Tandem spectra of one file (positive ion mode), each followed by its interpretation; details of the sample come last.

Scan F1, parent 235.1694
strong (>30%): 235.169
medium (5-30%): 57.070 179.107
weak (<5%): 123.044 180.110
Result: [M+H]+ of C15H22O2, probably 3,5-Ditert-butyl-4-hydroxybenzaldehyde, CC(C)(C)c1cc(C=O)cc(C(C)(C)C)c1O. tR 4.4 min.
Peaks: 235.169 = precursor; 179.107 = C11H15O2+ (piece *c1cc(C=O)cc(C(C)(C)C)c1O); 123.044 = C7H7O2+; 57.070 = C4H9+ (piece *C(C)(C)C)
Possible structures for C15H22O2 [M+H]+ (probability): 3,5-Ditert-butyl-4-hydroxybenzaldehyde, CC(C)(C)c1cc(C=O)cc(C(C)(C)C)c1O 0.88; 3,5-Di-tert-butylsalicylaldehyde, CC(C)(C)c1cc(C=O)c(O)c(C(C)(C)C)c1 0.06; not listed 0.06

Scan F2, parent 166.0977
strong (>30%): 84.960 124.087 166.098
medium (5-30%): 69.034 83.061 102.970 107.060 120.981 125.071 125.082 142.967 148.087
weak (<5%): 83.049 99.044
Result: Likely formula C8H11N3O ([M+H]+, ion C8H12N3O+). tR 4.5 min.
Peaks: 166.098 = precursor; 148.087 = C8H10N3+; 125.071 = C6H9N2O+; 124.087 = C6H10N3+; 107.060 = C6H7N2+; 83.061 = C4H7N2+; 83.049 = C5H7O+; 69.034 = C4H5O+

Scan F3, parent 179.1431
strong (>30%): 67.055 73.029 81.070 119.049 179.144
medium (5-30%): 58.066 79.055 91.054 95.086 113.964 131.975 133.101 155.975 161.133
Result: Ion formula C12H19O+; adduct and structure open. tR 4.5 min.

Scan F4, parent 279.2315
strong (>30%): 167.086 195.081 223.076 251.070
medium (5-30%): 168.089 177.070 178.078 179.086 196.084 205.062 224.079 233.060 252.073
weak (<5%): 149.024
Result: Ion formula C18H31O2+; adduct and structure open. This scan alone may not settle the call. Some main peaks are unassigned, so the spectrum may be mixed. tR 4.3 min.

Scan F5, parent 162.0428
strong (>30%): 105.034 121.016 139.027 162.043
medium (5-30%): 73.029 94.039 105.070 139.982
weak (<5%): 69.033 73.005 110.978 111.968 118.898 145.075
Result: Reads as calcium adduct ion (CaC2H10N4O2+). tR 4.5 min.

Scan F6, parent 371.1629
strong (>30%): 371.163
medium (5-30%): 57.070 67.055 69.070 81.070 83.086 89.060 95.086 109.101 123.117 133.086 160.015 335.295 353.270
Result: Small ions: 123.117 C9H15+, 109.101 C8H13+, 95.086 C7H11+, 89.060 C4H9O2+, 83.086 C6H11+, 81.070 C6H9+, 69.070 C5H9+, 67.055 C5H7+, 57.070 C4H9+. Commonly read as 89.060 (polyethylene glycol unit), though other structures fit. No confident formula. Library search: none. tR 4.5 min.

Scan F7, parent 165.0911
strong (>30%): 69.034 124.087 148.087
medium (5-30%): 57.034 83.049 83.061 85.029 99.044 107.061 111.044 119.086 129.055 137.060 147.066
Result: Ion formula C10H13O2+; adduct and structure open. tR 4.3 min.

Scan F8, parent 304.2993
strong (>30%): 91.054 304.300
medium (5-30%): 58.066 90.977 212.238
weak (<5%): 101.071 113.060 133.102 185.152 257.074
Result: Likely Benzododecinium, CCCCCCCCCCCC[N+](C)(C)Cc1ccccc1 or a close isomer (C21H38N, [M]+). Likely class: Benzene and substituted derivatives. tR 4.5 min.
Peaks: 304.300 = precursor; 212.238 = C14H30N+; 91.054 = C7H7+; 58.066 = C3H8N+
Possible structures for C21H38N [M]+ (probability): Benzododecinium, CCCCCCCCCCCC[N+](C)(C)Cc1ccccc1 0.73; not listed 0.27

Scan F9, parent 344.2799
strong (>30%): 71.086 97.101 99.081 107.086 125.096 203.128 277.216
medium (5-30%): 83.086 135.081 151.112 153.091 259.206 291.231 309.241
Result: Likely formula C19H34O4 ([M+NH4]+, ion C19H38NO4+). Likely class: Fatty Acyls. tR 4.3 min.
Peaks: 309.241 = C19H33O3+; 291.231 = C19H31O2+; 277.216 = C18H29O2+; 259.206 = C18H27O+; 203.128 = C10H19O4+; 153.091 = C9H13O2+; 151.112 = C10H15O+; 135.081 = C9H11O+; 125.096 = C8H13O+; 107.086 = C8H11+; 99.081 = C6H11O+; 97.101 = C7H13+; 83.086 = C6H11+; 71.086 = C5H11+

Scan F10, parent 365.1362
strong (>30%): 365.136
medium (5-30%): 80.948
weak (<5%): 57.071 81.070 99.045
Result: Ion formula probably C20H22NaO5+. This scan alone may not settle the call. tR 4.4 min.
Peaks: 365.136 = precursor; 99.045 = C5H7O2+; 81.070 = C6H9+; 57.071 = C4H9+

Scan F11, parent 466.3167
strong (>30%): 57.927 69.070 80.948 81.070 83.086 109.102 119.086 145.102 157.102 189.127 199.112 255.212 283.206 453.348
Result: Ion formula probably C26H44NO6+. tR 4.3 min.
Peaks: 255.212 = C19H27+; 199.112 = C14H15O+; 189.127 = C13H17O+; 157.102 = C12H13+; 145.102 = C11H13+; 119.086 = C9H11+; 109.102 = C8H13+; 83.086 = C6H11+; 81.070 = C6H9+; 69.070 = C5H9+
Possible structures for C26H40O6 [M+NH4]+ (probability): CC(C)c1cc2c(cc1OC1OC(CO)C(O)C(O)C1O)C1(C)CCCC(C)(C)C1CC2 0.16; not listed 0.84

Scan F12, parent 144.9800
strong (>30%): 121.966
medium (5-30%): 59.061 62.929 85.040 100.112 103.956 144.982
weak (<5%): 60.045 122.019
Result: No confident formula. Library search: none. tR 4.4 min.

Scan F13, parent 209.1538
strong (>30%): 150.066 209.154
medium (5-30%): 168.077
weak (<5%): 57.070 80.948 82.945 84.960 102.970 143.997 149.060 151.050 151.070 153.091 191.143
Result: Ion formula probably C13H21O2+. This scan alone may not settle the call. tR 4.4 min.

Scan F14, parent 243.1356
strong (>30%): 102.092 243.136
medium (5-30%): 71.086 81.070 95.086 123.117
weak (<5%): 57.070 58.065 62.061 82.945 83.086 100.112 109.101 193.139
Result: Ion formula C14H20NaO2+; adduct and structure open. Another ion of the same compound would help confirm this. tR 4.3 min.
Peaks: 243.136 = precursor; 123.117 = C9H15+; 109.101 = C8H13+; 95.086 = C7H11+; 83.086 = C6H11+; 81.070 = C6H9+; 71.086 = C5H11+; 57.070 = C4H9+

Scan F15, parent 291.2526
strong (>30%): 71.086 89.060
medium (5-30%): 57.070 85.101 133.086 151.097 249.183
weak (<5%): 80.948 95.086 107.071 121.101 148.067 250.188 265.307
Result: Likely 2-[2-(2-decoxyethoxy)ethoxy]ethanol, CCCCCCCCCCOCCOCCOCCO or a close isomer (C16H34O4, [M+H]+). tR 4.4 min.
Peaks: 151.097 = C6H15O4+; 107.071 = C4H11O3+; 95.086 = C7H11+; 85.101 = C6H13+; 71.086 = C5H11+; 57.070 = C4H9+
Possible structures for C16H34O4 [M+H]+ (probability): 2-[2-(2-decoxyethoxy)ethoxy]ethanol, CCCCCCCCCCOCCOCCOCCO 0.72; 2-[2-[2-(8-methylnonoxy)ethoxy]ethoxy]ethanol, CC(C)CCCCCCCOCCOCCOCCO 0.03; not listed 0.25

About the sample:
Source given for the study: environmental samples
Mass spectrometer: Q Exactive
Preparation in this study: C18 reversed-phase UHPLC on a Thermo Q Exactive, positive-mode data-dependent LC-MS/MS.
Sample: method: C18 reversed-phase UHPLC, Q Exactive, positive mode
Title: EMP 500 Metabolomics
